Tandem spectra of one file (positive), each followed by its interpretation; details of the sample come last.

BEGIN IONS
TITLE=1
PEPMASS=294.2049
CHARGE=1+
72.9538 9
81.0694 4 C6H9+
96.9210 5
108.0437 51 C6H6NO+
109.1005 6 C8H13+
115.0746 8 C6H11O2+
123.0798 4 C8H11O+
136.1112 7 C9H14N+
137.0953 5 C9H13O+
164.0699 7 C9H10NO2+
234.1117 5
234.1488 6
244.1328 5
248.1637 5 C15H22NO2+ (loss of C2H6O)
248.1997 5 C16H26NO+ (loss of CH2O2)
249.1462 15 C15H21O3+ (loss of C2H7N)
262.1427 11
262.1781 9 C16H24NO2+ (loss of CH4O)
276.1584 14
276.1956 16
276.2304 5
294.2048 100 C17H28NO3+ precursor
END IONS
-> Likely formula C17H27NO3 ([M+H]+, ion C17H28NO3+). (p = 0.82). RT 6.5 min.

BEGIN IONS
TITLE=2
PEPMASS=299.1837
67.0538 3
69.0695 3
71.0486 3
81.0694 4
85.0642 4
95.0849 3
107.0848 4
109.1005 100 C8H13+
121.1004 3
123.0796 7 C8H11O+
127.1109 30 C8H15O+
143.0696 5 C7H11O3+
147.1158 4 C11H15+
149.0951 5 C10H13O+
189.1262 5 C13H17O+
207.1366 9 C13H19O2+ (loss of C3H8O3)
225.1469 8 C13H21O3+ (loss of C3H6O2)
262.0435 5
263.1624 6 C16H23O3+ (loss of 2 H2O)
276.0588 9
281.1736 6 C16H25O4+ (loss of H2O)
299.1819 15 C16H27O5+ precursor
END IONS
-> Ion formula C16H27O5+; adduct and structure open. This scan alone may not settle the call. (p = 0.93). RT 6.6 min.

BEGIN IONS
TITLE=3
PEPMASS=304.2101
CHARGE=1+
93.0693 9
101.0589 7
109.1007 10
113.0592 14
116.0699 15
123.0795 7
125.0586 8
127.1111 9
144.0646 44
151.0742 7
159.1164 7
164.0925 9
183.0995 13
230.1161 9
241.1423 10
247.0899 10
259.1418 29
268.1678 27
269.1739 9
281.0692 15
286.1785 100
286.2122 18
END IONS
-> Ion formula C15H30NO5+; adduct and structure open. This ion alone may not settle the call. RT 6.6 min.

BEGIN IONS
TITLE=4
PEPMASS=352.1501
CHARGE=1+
93.0693 17 C7H9+
95.0849 15 C7H11+
99.0434 70 C5H7O2+
109.1001 14 C8H13+
127.0382 17 C6H7O3+
165.0900 17 C10H13O2+
167.1057 24 C10H15O2+
175.1108 18 C12H15O+
179.1052 16 C11H15O2+
203.1053 62 C13H15O2+
212.1162 18
221.1156 83 C13H17O3+
239.1257 27 C13H19O4+
257.0923 78 C13H18ClO3+ (loss of C2H9NO3)
275.1029 25 C13H20ClO4+ (loss of C2H7NO2)
278.1459 15
288.1212 19
317.1124 100 C15H22ClO5+ (loss of H2O + NH3)
320.1479 22
320.2193 60
334.1977 26
334.2374 19
END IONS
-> Tentative composition C15H27ClNO6+. (p = 0.82). RT 6.6 min.

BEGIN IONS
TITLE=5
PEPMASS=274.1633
56.0496 1
71.0851 14 C5H11+
84.0439 21 C4H6NO+
98.0594 27 C5H8NO+
99.0798 13 C6H11O+
116.0699 54 C5H10NO2+
144.0647 100 C6H10NO3+
158.0802 25 C7H12NO3+
159.0643 5 C7H11O4+
175.0142 2
176.0176 2
176.0907 63 C7H14NO4+ (loss of C6H10O)
187.0145 3
188.0179 2
214.1425 9 C11H20NO3+ (loss of C2H4O2)
215.0450 3
216.0488 6
239.1254 1
242.0670 2
242.1370 7 C12H20NO4+ (loss of CH4O)
END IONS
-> Likely Glu-C8:0, CCCCCCCC(=O)NC(CCC(=O)O)C(=O)O or a close isomer (C13H23NO5, [M+H]+). Likely class: Carboxylic acids and derivatives. (p = 0.74). RT 6.6 min.

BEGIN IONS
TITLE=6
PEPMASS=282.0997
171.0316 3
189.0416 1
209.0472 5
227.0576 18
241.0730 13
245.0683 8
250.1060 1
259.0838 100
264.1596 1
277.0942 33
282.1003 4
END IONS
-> Likely metal adduct ion. (p = 0.72). RT 6.6 min.

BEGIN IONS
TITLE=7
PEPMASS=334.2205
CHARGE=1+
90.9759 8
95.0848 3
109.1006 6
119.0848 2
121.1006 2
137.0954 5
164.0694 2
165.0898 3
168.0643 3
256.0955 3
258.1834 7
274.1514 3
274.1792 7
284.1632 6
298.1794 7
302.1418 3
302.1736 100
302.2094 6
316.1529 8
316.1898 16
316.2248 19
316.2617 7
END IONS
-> Tentative composition C16H32NO6+. This ion alone may not settle the call. RT 6.5 min.

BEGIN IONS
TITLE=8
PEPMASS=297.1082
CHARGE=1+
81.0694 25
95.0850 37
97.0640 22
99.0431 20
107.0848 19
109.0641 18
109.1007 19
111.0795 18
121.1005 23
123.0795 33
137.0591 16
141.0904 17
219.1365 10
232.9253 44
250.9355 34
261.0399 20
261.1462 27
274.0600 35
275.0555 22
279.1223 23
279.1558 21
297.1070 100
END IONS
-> Fragments with one fitting formula: 141.0904 C8H13O2+, 137.0591 C8H9O2+, 123.0795 C8H11O+, 121.1005 C9H13+, 111.0795 C7H11O+, 109.1007 C8H13+, 109.0641 C7H9O+, 107.0848 C8H11+, 99.0431 C5H7O2+, 97.0640 C6H9O+, 95.0850 C7H11+, 81.0694 C6H9+. Formula: undetermined. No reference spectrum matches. RT 6.6 min.

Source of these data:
Listed for the study as a whole: environmental samples, Synechococcus
MS platform: Q Exactive Plus
Preparation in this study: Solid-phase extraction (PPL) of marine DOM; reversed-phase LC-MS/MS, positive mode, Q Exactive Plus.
This injection: material: algal extract; method: positive mode MS2, Q Exactive Plus
Title: DOM Inter-Laboratory-LCMS-2021-Lab030
Repository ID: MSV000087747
